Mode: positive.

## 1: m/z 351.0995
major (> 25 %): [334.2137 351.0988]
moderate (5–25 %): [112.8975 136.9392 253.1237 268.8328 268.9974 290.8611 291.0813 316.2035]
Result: Neutral losses: C2H4O2 to 291.0813, H3PO4 to 253.1237. Formula: undetermined. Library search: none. RT 0.4 min.

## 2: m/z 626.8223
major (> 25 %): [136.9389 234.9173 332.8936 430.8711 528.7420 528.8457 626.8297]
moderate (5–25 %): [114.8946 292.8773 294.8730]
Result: Reads as inorganic or metal-containing ion. (p = 0.80). RT 0.4 min.

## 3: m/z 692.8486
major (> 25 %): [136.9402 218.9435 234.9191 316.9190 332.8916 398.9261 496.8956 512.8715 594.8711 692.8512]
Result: Reads as inorganic or metal-containing ion. (p = 0.80). RT 0.4 min.

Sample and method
Organism or sample type: Mus musculus
Health: diabetic
Material: Sciatic Nerve
Genotype: db/db diabetic
Method: positive ion mode
Dataset: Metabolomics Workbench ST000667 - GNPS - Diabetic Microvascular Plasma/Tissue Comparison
